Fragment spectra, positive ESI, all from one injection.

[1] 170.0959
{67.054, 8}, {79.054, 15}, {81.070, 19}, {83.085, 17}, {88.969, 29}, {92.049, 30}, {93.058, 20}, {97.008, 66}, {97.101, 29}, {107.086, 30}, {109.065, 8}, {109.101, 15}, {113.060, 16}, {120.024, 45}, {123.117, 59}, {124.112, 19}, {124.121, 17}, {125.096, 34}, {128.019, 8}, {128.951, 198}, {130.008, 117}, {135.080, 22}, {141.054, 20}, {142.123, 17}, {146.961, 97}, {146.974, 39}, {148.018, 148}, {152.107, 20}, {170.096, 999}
Tentative composition C12H12N+. It comes off at 196 s.

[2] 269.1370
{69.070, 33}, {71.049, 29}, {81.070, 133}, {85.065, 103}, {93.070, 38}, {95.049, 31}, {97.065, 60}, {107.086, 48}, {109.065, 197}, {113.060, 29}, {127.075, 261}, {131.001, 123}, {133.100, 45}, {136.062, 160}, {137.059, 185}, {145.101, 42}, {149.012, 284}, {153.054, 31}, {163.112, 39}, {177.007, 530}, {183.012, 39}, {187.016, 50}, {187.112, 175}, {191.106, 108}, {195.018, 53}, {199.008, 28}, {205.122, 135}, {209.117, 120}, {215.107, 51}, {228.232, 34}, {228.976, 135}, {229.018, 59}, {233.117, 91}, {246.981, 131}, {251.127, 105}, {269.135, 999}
Losses from the precursor: H2O to 251.127, 2 H2O to 233.117, C2H4O2 to 209.117, CH2O2 + H2O to 205.122. By mass alone: 163.112 C11H15O+, 153.054 C8H9O3+, 136.062 C5H6N5+, 127.075 C7H11O2+, 113.060 C6H9O2+, 109.065 C7H9O+, 107.086 C8H11+, 97.065 C6H9O+, 95.049 C6H7O+, 93.070 C7H9+, 85.065 C5H9O+, 81.070 C6H9+, 71.049 C4H7O+, 69.070 C5H9+. Commonly read as 136.062 (protonated adenine), though other structures fit. No confident formula. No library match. It comes off at 192 s.

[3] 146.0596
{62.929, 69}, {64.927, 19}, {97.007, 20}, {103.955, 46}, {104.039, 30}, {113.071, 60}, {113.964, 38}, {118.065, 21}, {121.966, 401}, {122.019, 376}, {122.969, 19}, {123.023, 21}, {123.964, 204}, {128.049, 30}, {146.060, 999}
Tentative composition C9H8NO+. Possibly formed in the source. It comes off at 196 s.

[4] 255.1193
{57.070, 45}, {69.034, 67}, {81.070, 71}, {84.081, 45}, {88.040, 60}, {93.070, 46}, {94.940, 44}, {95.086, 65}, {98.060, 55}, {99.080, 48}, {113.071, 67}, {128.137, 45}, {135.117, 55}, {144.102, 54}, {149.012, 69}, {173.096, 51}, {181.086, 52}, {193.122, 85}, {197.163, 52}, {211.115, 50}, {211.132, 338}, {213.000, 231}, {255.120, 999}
By mass alone: 99.080 C6H11O+, 95.086 C7H11+, 93.070 C7H9+, 88.040 C3H6NO2+, 81.070 C6H9+, 69.034 C4H5O+, 57.070 C4H9+. No confident formula. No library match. It comes off at 195 s.

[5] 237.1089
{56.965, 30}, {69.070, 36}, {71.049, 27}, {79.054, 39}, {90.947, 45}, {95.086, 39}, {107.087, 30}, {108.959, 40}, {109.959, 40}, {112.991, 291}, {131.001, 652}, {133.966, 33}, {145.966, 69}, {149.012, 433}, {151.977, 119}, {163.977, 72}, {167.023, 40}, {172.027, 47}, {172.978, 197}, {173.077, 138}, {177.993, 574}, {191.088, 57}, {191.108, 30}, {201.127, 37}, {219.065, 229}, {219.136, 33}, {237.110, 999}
Tentative composition C11H18NaO4+. Another ion of the same compound would help confirm this. Much of the strong signal is not assigned to this ion. It comes off at 192 s.

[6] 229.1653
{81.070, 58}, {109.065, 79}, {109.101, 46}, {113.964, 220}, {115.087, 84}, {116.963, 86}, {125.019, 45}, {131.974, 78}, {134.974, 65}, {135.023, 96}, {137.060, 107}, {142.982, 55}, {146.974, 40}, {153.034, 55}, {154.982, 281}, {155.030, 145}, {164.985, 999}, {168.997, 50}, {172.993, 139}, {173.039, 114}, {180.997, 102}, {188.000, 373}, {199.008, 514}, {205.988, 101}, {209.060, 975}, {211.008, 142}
Tentative composition C10H21N4O2+. This spectrum alone may not be enough to confirm it. Much of the strong signal is not assigned to this ion. It comes off at 192 s.

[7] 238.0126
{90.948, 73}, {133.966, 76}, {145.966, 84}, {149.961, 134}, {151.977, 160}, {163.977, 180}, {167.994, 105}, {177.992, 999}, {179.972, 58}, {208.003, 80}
Likely inorganic or metal-containing ion. (p = 0.80). It comes off at 194 s.

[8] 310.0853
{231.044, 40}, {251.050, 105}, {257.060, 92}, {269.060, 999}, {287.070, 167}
Ranked ion formulas (unconfirmed): C21H12NO2+ (score 0.88, explains 72%). If right, neutral C21H11NO2, [M+H]+. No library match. It comes off at 195 s.

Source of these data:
Source: Loxodonta africana
Acquired on: Q Exactive
Method: LC-MS/MS, Q Exactive, DDA
Extract: 50% methanol
Material: feces
Title: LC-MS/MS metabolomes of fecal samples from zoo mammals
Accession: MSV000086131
